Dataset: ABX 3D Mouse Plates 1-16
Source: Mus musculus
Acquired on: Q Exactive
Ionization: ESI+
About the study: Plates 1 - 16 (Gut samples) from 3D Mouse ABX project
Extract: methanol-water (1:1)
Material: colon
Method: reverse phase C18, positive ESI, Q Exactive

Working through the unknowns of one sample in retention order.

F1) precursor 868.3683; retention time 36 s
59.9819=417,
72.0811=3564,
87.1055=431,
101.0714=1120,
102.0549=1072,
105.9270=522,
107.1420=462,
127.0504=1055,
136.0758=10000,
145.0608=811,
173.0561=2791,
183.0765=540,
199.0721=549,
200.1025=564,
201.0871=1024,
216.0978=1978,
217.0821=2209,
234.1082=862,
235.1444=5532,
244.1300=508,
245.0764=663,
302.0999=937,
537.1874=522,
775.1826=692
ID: Fragments with one fitting formula: 173.0561 C6H9N2O4+, 145.0608 C5H9N2O3+, 136.0758 C8H10NO+, 127.0504 C5H7N2O2+, 102.0549 C4H8NO2+, 101.0714 C4H9N2O+, 72.0811 C4H10N+. Often a marker: 136.0758 (tyrosine immonium); isomers are possible.

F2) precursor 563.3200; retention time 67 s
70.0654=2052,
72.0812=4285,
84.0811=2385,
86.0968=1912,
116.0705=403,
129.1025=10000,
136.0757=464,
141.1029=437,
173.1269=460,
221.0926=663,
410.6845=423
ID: Fragments with one fitting formula: 86.0968 C5H12N+, 84.0811 C5H10N+, 72.0812 C4H10N+, 70.0654 C4H8N+. Often a marker: 86.0968 (leucine or isoleucine immonium), 84.0811 (lysine or pipecolate immonium), 70.0654 (proline immonium); isomers are possible.

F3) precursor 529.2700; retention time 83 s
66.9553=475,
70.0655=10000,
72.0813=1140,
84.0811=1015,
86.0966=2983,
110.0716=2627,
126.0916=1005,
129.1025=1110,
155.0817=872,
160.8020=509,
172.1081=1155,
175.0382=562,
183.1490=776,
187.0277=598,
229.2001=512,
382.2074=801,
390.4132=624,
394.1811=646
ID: Fragments with one fitting formula: 172.1081 C7H14N3O2+, 155.0817 C7H11N2O2+, 126.0916 C7H12NO+, 110.0716 C5H8N3+, 86.0966 C5H12N+, 84.0811 C5H10N+, 72.0813 C4H10N+, 70.0655 C4H8N+. Often a marker: 110.0716 (histidine immonium), 86.0966 (leucine or isoleucine immonium), 70.0655 (proline immonium); isomers are possible.

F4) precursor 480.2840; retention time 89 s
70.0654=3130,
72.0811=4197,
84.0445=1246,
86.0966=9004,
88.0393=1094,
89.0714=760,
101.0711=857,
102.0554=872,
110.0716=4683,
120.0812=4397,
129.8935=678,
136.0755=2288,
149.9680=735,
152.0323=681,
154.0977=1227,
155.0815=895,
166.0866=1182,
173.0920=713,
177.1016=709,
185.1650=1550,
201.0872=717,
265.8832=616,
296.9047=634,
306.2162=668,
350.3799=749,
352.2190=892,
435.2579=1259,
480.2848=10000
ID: Fragments with one fitting formula: 173.0920 C7H13N2O3+, 154.0977 C7H12N3O+, 120.0812 C8H10N+, 110.0716 C5H8N3+, 102.0554 C4H8NO2+, 101.0711 C4H9N2O+, 89.0714 C3H9N2O+, 88.0393 C3H6NO2+, 86.0966 C5H12N+, 84.0445 C4H6NO+, 72.0811 C4H10N+, 70.0654 C4H8N+. Often a marker: 120.0812 (phenylalanine immonium), 110.0716 (histidine immonium), 86.0966 (leucine or isoleucine immonium); isomers are possible.

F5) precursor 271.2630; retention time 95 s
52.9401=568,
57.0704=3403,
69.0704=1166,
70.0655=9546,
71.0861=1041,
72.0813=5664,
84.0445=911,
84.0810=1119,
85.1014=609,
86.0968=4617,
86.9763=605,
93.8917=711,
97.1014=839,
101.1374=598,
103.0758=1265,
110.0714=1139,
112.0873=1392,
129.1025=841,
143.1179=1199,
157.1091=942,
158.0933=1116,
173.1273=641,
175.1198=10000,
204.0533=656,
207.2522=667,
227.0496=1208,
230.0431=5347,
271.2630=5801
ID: Fragments with one fitting formula: 103.0758 C5H11O2+, 97.1014 C7H13+, 85.1014 C6H13+, 71.0861 C5H11+, 70.0655 C4H8N+, 69.0704 C5H9+, 57.0704 C4H9+. Often a marker: 70.0655 (proline immonium); isomers are possible.

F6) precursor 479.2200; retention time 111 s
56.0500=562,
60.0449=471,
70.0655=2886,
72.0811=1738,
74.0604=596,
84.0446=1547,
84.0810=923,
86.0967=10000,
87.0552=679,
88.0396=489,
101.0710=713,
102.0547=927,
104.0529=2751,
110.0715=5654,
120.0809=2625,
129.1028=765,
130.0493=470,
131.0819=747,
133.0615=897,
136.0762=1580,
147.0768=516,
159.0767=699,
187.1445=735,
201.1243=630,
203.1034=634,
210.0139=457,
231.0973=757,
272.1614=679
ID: Best ion formula, uncertain: C19H32N6NaO7+. Another ion of the same compound would help confirm this. Confidence 0.62.
Annotated peaks: m/z 201.1243 C9H17N2O3+ | m/z 187.1445 C9H19N2O2+ | m/z 159.0767 C6H11N2O3+ | m/z 147.0768 C5H11N2O3+ | m/z 136.0762 C8H10NO+ | m/z 133.0615 C4H9N2O3+ | m/z 131.0819 C5H11N2O2+ | m/z 130.0493 C5H8NO3+ | m/z 120.0809 C8H10N+ | m/z 110.0715 C5H8N3+ | m/z 102.0547 C4H8NO2+ | m/z 101.0710 C4H9N2O+ | m/z 88.0396 C3H6NO2+ | m/z 87.0552 C3H7N2O+ | m/z 86.0967 C5H12N+ | m/z 84.0810 C5H10N+ | m/z 84.0446 C4H6NO+ | m/z 74.0604 C3H8NO+ | m/z 72.0811 C4H10N+ | m/z 70.0655 C4H8N+ | m/z 60.0449 C2H6NO+ | m/z 56.0500 C3H6N+

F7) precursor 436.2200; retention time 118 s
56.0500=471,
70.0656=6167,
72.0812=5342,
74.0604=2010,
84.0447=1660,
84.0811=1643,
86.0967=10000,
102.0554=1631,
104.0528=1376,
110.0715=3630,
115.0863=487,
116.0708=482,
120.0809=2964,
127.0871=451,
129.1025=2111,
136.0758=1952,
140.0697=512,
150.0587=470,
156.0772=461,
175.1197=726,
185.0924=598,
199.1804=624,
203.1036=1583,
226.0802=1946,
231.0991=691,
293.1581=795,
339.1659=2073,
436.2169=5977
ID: Fragments with one fitting formula: 136.0758 C8H10NO+, 120.0809 C8H10N+, 110.0715 C5H8N3+, 102.0554 C4H8NO2+, 86.0967 C5H12N+, 84.0811 C5H10N+, 84.0447 C4H6NO+, 74.0604 C3H8NO+, 72.0812 C4H10N+, 70.0656 C4H8N+. Often a marker: 136.0758 (tyrosine immonium), 120.0809 (phenylalanine immonium), 110.0715 (histidine immonium); isomers are possible.

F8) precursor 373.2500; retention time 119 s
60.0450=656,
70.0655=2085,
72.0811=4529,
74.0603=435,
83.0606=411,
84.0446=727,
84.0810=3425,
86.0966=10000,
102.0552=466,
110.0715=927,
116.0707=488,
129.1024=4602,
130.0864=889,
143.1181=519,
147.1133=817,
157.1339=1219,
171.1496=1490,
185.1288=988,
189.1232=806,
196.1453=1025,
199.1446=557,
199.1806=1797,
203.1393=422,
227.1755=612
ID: Fragments with one fitting formula: 171.1496 C9H19N2O+, 157.1339 C8H17N2O+, 147.1133 C6H15N2O2+, 143.1181 C7H15N2O+, 130.0864 C6H12NO2+, 110.0715 C5H8N3+, 86.0966 C5H12N+, 84.0810 C5H10N+, 84.0446 C4H6NO+, 72.0811 C4H10N+, 70.0655 C4H8N+, 60.0450 C2H6NO+. Often a marker: 86.0966 (leucine or isoleucine immonium), 84.0810 (lysine or pipecolate immonium), 70.0655 (proline immonium); isomers are possible. Formula candidates: C22H33N2O3+, score 0.13.
